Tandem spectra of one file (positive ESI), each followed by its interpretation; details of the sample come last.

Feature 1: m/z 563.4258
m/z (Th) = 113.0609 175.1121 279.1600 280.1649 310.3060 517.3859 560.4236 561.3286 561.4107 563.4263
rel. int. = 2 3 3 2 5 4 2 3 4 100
Mass differences fit C2H6O to 517.3859. No formula scored well. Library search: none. Observed at 9.1 min.

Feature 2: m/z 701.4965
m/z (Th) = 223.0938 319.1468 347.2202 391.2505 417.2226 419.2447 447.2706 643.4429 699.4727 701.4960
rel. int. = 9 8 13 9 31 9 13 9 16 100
No formula scored well. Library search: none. Observed at 9.1 min.

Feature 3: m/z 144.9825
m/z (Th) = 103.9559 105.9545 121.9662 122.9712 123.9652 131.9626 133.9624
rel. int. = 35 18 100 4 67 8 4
Likely inorganic or metal-containing ion. Estimated probability 0.80. Observed at 9.2 min.

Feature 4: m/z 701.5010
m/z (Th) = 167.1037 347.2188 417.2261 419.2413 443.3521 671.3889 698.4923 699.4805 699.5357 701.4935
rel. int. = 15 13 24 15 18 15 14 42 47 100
No formula scored well. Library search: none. Observed at 9.2 min.

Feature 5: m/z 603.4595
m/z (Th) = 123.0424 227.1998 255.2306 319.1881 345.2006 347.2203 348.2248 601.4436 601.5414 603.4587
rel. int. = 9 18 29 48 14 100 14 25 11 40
No formula scored well. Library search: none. Observed at 9.4 min.

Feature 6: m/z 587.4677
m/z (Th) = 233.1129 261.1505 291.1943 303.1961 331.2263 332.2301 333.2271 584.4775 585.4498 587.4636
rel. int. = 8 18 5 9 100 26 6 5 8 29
Ion formula probably C37H63O5+. Estimated probability 0.61. Observed at 9.7 min.
Assigned peaks: m/z 587.4636 C37H63O5+ (precursor); m/z 331.2263 C21H31O3+; m/z 303.1961 C19H27O3+; m/z 291.1943 C18H27O3+

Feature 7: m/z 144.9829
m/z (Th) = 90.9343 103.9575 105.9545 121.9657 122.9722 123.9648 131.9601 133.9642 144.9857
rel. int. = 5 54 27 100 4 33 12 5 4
Likely inorganic or metal-containing ion. Estimated probability 0.80. Observed at 9.7 min.

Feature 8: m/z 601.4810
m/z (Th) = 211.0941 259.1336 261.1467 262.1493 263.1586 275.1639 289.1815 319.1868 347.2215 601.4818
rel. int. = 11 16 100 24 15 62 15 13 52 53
No formula scored well. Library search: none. Observed at 9.7 min.

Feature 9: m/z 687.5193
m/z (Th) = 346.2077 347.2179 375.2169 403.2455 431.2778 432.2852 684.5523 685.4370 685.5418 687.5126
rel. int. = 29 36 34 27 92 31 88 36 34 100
No formula scored well. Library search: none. Observed at 9.7 min.

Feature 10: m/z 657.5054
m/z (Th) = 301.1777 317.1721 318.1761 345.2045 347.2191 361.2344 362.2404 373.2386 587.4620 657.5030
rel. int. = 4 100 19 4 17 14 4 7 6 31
Ion formula probably C39H70NaO6+. This spectrum alone may not be enough to confirm it. Estimated probability 0.53. Observed at 9.8 min.
Assigned peaks: m/z 657.5030 C39H70NaO6+ (precursor); m/z 587.4620 C35H64NaO5+ loss of C4H6O; m/z 361.2344 C20H34NaO4+; m/z 347.2191 C19H32NaO4+; m/z 317.1721 C17H26NaO4+; m/z 301.1777 C17H26NaO3+

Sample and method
Sample origin: Homo sapiens
Mass spectrometer: maXis
Preparation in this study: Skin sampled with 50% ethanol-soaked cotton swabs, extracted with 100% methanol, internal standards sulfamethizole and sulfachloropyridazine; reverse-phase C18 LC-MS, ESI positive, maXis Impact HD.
Sample metadata: clinical group: transplant recipients, chronic illness; material: face skin swab; extract: methanol 100%; treatment: immunosuppressant therapy after organ transplant; time: clinic visit; side: Left; method: reverse phase C18, ESI positive, maXis Impact HD
Data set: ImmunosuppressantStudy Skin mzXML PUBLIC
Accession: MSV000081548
